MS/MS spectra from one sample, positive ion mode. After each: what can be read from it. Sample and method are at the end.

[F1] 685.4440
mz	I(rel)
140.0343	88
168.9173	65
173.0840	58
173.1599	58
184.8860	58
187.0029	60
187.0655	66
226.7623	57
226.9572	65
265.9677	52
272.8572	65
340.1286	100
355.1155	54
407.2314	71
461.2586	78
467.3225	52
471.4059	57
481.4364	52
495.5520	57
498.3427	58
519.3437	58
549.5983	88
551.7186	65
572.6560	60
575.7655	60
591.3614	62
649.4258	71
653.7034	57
Best ion formula, uncertain: C42H63NaO4P+. Another ion of the same compound would help confirm this. Observed at 7.7 min.

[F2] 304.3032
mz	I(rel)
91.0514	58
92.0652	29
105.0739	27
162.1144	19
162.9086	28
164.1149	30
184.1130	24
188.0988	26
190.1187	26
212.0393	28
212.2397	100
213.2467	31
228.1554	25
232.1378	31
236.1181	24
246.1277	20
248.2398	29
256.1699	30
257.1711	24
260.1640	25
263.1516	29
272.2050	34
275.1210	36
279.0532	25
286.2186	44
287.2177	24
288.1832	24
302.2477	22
Best ion formula, uncertain: C21H38N+. This scan alone may not settle the call. Some main peaks are unassigned, so the spectrum may be mixed. Observed at 7.8 min.

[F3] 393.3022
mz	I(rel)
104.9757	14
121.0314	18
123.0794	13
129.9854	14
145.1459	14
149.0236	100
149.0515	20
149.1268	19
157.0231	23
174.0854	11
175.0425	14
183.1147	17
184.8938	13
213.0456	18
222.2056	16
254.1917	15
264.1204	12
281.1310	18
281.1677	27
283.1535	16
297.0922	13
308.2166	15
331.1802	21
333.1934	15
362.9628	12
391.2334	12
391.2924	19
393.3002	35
Best ion formula, uncertain: C22H42NaO4+. This scan alone may not settle the call. Some main peaks are unassigned, so the spectrum may be mixed. Observed at 7.9 min.

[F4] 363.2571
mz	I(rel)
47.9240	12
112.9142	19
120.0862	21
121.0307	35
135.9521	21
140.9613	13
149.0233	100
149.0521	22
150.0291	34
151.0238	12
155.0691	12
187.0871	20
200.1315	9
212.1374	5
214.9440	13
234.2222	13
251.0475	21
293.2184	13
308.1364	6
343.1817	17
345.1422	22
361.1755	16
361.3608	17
Best ion formula, uncertain: C22H35O4+. This scan alone may not settle the call. Some main peaks are unassigned, so the spectrum may be mixed. Observed at 7.5 min.

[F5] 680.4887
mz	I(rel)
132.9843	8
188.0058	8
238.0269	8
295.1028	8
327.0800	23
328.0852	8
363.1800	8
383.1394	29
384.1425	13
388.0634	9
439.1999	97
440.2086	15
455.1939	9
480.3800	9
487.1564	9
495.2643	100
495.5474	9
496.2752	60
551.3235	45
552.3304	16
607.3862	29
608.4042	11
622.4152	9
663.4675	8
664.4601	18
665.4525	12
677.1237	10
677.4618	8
Likely Tris(2,4-di-tert-butylphenyl)phosphate, CC(C)(C)c1ccc(OP(=O)(Oc2ccc(C(C)(C)C)cc2C(C)(C)C)Oc2ccc(C(C)(C)C)cc2C(C)(C)C)c(C(C)(C)C)c1 (C42H63O4P, [M+NH4]+). Likely class: Organic phosphoric acids and derivatives. Confidence 0.75. Observed at 7.3 min.
Structure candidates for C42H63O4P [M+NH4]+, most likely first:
- 75% Tris(2,4-di-tert-butylphenyl)phosphate, CC(C)(C)c1ccc(OP(=O)(Oc2ccc(C(C)(C)C)cc2C(C)(C)C)Oc2ccc(C(C)(C)C)cc2C(C)(C)C)c(C(C)(C)C)c1
- 25% other
Annotated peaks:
- m/z 383.1394 C22H24O4P+
- m/z 439.1999 C26H32O4P+
- m/z 495.2643 C30H40O4P+
- m/z 551.3235 C34H48O4P+
- m/z 607.3862 C38H56O4P+ (C4H11N lost)

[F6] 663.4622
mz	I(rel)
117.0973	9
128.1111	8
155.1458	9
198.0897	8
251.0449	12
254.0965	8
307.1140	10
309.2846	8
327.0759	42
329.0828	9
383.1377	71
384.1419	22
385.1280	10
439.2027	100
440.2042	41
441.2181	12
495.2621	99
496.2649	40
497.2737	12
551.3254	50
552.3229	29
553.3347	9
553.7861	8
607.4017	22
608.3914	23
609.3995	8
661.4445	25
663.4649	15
Tentatively Tris(2,4-di-tert-butylphenyl)phosphate, CC(C)(C)c1ccc(OP(=O)(Oc2ccc(C(C)(C)C)cc2C(C)(C)C)Oc2ccc(C(C)(C)C)cc2C(C)(C)C)c(C(C)(C)C)c1 (C42H63O4P, [M+H]+). This scan alone may not settle the call. Confidence 0.54. Observed at 7.3 min.
Structure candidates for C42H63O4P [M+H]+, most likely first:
- 54% Tris(2,4-di-tert-butylphenyl)phosphate, CC(C)(C)c1ccc(OP(=O)(Oc2ccc(C(C)(C)C)cc2C(C)(C)C)Oc2ccc(C(C)(C)C)cc2C(C)(C)C)c(C(C)(C)C)c1
- 46% other
Annotated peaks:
- m/z 251.0449 C12H12O4P+
- m/z 307.1140 C23H15O+
- m/z 383.1377 C22H24O4P+
- m/z 439.2027 C26H32O4P+
- m/z 441.2181 C26H34O4P+
- m/z 495.2621 C30H40O4P+
- m/z 551.3254 C34H48O4P+
- m/z 609.3995 C38H58O4P+ (C4H6 lost)

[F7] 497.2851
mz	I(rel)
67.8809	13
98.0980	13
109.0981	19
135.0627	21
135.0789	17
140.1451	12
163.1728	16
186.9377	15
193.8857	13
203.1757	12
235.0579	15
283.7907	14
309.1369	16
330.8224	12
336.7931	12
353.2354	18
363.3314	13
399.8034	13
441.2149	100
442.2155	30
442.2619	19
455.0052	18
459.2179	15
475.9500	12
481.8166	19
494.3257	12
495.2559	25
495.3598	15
Best ion formula, uncertain: C28H43NaO4P+. Another ion of the same compound would help confirm this. Observed at 7.5 min.

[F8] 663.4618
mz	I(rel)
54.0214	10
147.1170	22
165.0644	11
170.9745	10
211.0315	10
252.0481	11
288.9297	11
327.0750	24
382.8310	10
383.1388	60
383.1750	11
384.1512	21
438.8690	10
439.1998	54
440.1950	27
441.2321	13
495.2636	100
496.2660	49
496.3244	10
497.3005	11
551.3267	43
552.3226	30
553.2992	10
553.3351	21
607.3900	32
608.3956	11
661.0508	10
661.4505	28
Tentatively Tris(2,4-di-tert-butylphenyl)phosphate, CC(C)(C)c1ccc(OP(=O)(Oc2ccc(C(C)(C)C)cc2C(C)(C)C)Oc2ccc(C(C)(C)C)cc2C(C)(C)C)c(C(C)(C)C)c1 (C42H63O4P, [M+H]+). This scan alone may not settle the call. Confidence 0.62. Observed at 7.3 min.
Structure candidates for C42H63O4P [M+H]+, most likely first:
- 62% Tris(2,4-di-tert-butylphenyl)phosphate, CC(C)(C)c1ccc(OP(=O)(Oc2ccc(C(C)(C)C)cc2C(C)(C)C)Oc2ccc(C(C)(C)C)cc2C(C)(C)C)c(C(C)(C)C)c1
- 38% other
Annotated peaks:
- m/z 147.1170 C11H15+
- m/z 327.0750 C18H16O4P+
- m/z 383.1388 C22H24O4P+
- m/z 383.1750 C23H28O3P+
- m/z 439.1998 C26H32O4P+
- m/z 495.2636 C30H40O4P+
- m/z 551.3267 C34H48O4P+
- m/z 607.3900 C38H56O4P+ (C4H8 lost)

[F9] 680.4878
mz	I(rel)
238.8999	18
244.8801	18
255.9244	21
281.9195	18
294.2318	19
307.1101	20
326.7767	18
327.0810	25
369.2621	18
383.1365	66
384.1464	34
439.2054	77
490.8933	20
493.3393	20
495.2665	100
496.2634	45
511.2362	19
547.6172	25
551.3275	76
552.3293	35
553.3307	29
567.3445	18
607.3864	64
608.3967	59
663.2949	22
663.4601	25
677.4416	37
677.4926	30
Best ion formula, uncertain: C42H67NO4P+. This scan alone may not settle the call. Confidence 0.76. Observed at 7.4 min.
Annotated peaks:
- m/z 383.1365 C22H24O4P+
- m/z 439.2054 C26H32O4P+
- m/z 493.3393 C29H50O4P+
- m/z 495.2665 C30H40O4P+
- m/z 496.2634 C29H39NO4P+
- m/z 551.3275 C34H48O4P+
- m/z 607.3864 C38H56O4P+ (C4H11N lost)

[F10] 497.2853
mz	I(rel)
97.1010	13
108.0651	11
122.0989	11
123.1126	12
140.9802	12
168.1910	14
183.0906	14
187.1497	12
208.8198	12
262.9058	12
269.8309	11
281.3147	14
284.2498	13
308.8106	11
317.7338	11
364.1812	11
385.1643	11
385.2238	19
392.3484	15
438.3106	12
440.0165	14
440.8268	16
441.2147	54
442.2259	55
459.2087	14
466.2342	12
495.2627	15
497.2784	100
Best ion formula, uncertain: C28H43NaO4P+. Another ion of the same compound would help confirm this. Observed at 7.5 min.

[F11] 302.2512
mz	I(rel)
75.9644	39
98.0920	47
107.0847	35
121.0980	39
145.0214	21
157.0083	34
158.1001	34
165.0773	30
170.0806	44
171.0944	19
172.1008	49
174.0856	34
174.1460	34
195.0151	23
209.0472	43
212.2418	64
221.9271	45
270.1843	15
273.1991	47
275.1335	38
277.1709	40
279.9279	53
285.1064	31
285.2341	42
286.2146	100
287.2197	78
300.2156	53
Best ion formula, uncertain: C20H32NO+. This scan alone may not settle the call. Some main peaks are unassigned, so the spectrum may be mixed. Observed at 7.6 min.

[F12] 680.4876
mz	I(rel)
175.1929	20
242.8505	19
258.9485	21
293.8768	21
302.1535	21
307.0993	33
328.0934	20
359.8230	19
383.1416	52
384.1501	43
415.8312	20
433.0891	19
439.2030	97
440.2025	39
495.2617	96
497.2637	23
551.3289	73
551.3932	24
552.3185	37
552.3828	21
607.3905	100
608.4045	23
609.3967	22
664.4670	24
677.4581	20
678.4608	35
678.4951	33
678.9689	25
Best ion formula, uncertain: C42H67NO4P+. This scan alone may not settle the call. Observed at 7.4 min.

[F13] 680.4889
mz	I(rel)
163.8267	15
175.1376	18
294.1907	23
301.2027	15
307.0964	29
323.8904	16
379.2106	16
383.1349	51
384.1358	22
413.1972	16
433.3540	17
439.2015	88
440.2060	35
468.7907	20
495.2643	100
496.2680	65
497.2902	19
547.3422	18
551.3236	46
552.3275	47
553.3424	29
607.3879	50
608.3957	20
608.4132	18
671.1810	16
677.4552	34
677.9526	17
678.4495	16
Best ion formula, uncertain: C42H67NO4P+. This scan alone may not settle the call. Observed at 7.3 min.

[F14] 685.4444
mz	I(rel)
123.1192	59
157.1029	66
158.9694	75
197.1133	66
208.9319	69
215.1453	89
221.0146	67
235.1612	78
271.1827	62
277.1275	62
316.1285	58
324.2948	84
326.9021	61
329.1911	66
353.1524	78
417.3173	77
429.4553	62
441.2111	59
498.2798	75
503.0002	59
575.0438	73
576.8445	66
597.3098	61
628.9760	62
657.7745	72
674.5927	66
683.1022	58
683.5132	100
Best ion formula, uncertain: C42H63NaO4P+. Another ion of the same compound would help confirm this. Observed at 7.9 min.

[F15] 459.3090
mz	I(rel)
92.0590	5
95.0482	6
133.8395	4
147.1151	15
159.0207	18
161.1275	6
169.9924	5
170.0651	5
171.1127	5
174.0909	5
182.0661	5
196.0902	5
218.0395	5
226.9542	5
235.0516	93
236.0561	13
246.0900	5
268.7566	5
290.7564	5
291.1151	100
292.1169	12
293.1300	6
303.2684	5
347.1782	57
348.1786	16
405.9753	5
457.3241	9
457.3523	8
Best ion formula, uncertain: C28H44O3P+. Confidence 0.66. Observed at 8.1 min.
Structure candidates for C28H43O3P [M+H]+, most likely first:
- 30% bis(2,4-ditert-butylphenyl) hydrogen phosphite, CC(C)(C)c1ccc(OP(O)Oc2ccc(C(C)(C)C)cc2C(C)(C)C)c(C(C)(C)C)c1
- 6% bis(2,6-ditert-butylphenyl) hydrogen phosphite, CC(C)(C)c1cccc(C(C)(C)C)c1OP(O)Oc1c(C(C)(C)C)cccc1C(C)(C)C
- 4% bis(3,4-ditert-butylphenyl) hydrogen phosphite, CC(C)(C)c1ccc(OP(O)Oc2ccc(C(C)(C)C)c(C(C)(C)C)c2)cc1C(C)(C)C
- 3% bis(4-tert-butylphenyl) 2-ethylhexyl phosphite, CCCCC(CC)COP(Oc1ccc(C(C)(C)C)cc1)Oc1ccc(C(C)(C)C)cc1
- 57% other
Annotated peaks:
- m/z 147.1151 C11H15+
- m/z 291.1151 C16H20O3P+
- m/z 293.1300 C16H22O3P+
- m/z 347.1782 C20H28O3P+

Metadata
MS platform: maXis
Run details: extract: methanol; dose: 10 µM; run type: standard
Project: NIH Pharmacologically Active Library
MassIVE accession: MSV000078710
